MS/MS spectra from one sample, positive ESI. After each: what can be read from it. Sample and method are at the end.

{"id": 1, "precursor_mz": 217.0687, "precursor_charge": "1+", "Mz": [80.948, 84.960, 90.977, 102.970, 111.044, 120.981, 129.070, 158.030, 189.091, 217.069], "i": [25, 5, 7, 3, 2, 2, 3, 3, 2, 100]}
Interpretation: Reads as inorganic or metal-containing ion. This scan alone may not settle the call. tR 0.9 min.

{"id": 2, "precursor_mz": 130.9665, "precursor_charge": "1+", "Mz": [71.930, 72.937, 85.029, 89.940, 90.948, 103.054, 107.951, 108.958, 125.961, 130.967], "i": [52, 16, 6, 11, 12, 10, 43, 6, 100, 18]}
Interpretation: Reads as inorganic or metal-containing ion. tR 1.0 min.

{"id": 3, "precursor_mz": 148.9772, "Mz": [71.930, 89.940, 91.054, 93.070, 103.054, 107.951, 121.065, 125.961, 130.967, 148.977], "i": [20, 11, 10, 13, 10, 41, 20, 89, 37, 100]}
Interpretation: Probably not a sample metabolite as such: iron adduct ion, FeC2H7NO3+. tR 1.0 min.

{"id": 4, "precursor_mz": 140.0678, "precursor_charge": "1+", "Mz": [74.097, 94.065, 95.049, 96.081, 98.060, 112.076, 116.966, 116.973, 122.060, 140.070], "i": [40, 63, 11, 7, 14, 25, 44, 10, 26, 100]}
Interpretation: Fragments with one fitting formula: 98.060 C5H8NO+. No confident formula. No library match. tR 1.1 min.

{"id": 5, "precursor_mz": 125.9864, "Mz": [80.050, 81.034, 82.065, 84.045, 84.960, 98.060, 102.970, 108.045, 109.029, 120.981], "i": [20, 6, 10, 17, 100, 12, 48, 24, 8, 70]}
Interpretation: Probably not a sample metabolite as such: calcium adduct ion, CaC3H4NO2+. tR 0.9 min.

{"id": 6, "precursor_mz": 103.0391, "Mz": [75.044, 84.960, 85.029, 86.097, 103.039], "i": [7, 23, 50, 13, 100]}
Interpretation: Precursor loses H2O to 85.029, CO to 75.044. Fragments with one fitting formula: 85.029 C4H5O2+, 75.044 C3H7O2+. No confident formula. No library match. tR 1.3 min.

{"id": 7, "precursor_mz": 127.0755, "Mz": [71.050, 79.055, 81.034, 81.070, 83.049, 99.044, 109.029, 109.065, 110.024, 127.075], "i": [14, 10, 60, 32, 9, 21, 100, 18, 4, 26], "label": ["C4H7O+ (C3H4O lost)", "C6H7+ (CH4O2 lost)", "C5H5O+ (C2H6O lost)", "C6H9+ (CH2O2 lost)", "C5H7O+ (C2H4O lost)", "C5H7O2+ (C2H4 lost)", "", "C7H9O+ (H2O lost)", "", "C7H11O2+ precursor"]}
Interpretation: Likely formula C7H10O2 ([M+H]+, ion C7H11O2+). tR 1.4 min.
Candidates for C7H10O2 [M+H]+, with the chance of each: 2-(Ethoxymethyl)furan, CCOCc1ccco1 (9%) | 6-heptynoic acid, C#CCCCCC(=O)O (8%) | 3-propylcyclobutane-1,2-dione, CCCC1CC(=O)C1=O (3%) | none of these (80%)

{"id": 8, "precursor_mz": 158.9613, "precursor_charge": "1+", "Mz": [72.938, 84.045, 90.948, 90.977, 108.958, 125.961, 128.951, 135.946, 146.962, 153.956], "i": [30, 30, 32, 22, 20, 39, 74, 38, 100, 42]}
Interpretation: Reads as inorganic or metal-containing ion. tR 1.0 min.

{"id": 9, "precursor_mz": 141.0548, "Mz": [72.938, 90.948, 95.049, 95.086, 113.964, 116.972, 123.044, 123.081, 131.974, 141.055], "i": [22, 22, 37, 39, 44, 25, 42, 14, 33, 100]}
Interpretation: The ion is C7H9O3+. Possibly formed in the source. Some main peaks are unassigned, so the spectrum may be mixed. tR 1.3 min.

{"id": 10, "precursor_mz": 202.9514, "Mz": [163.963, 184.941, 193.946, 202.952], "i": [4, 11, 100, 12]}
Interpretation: Reads as inorganic or metal-containing ion. tR 1.1 min.

{"id": 11, "precursor_mz": 111.0442, "Mz": [83.049, 88.004, 93.034, 93.070, 97.008, 106.004, 111.044], "i": [60, 5, 6, 6, 13, 3, 100], "label": ["C5H7O+ (CO lost)", "", "C6H5O+ (H2O lost)", "", "", "", "C6H7O2+ precursor"]}
Interpretation: Likely formula C6H6O2 ([M+H]+, ion C6H7O2+). tR 1.3 min.
Candidates for C6H6O2 [M+H]+, with the chance of each: Hydroquinone, Oc1ccc(O)cc1 (9%) | Resorcinol, Oc1cccc(O)c1 (6%) | Catechol, Oc1ccccc1O (6%) | 5-Methylfurfural, Cc1ccc(C=O)o1 (4%) | none of these (75%)

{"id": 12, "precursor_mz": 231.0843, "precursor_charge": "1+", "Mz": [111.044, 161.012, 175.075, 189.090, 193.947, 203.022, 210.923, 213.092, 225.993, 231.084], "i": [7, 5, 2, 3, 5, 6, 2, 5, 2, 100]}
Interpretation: No confident formula. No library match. tR 1.1 min.

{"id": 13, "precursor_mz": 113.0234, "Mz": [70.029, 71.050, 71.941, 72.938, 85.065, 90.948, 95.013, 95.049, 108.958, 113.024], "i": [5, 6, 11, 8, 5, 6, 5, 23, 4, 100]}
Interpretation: Likely formula C5H4O3 ([M+H]+, ion C5H5O3+). tR 1.4 min.

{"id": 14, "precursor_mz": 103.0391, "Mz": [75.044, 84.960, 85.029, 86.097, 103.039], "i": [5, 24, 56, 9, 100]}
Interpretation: Precursor loses H2O to 85.029. Fragments with one fitting formula: 85.029 C4H5O2+, 75.044 C3H7O2+. No confident formula. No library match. tR 0.9 min.

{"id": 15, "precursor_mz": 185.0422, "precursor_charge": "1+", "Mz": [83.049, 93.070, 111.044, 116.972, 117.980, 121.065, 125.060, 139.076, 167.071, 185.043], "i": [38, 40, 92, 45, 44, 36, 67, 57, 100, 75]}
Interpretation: Ion formula probably C6H10NaO5+. Some main peaks are unassigned, so the spectrum may be mixed. tR 1.4 min.

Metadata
MS platform: Q Exactive
Run type: blank
Method: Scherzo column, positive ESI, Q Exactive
Title: Tomato Endophyte Positive Mode
Tags: Tomato, Endophyte
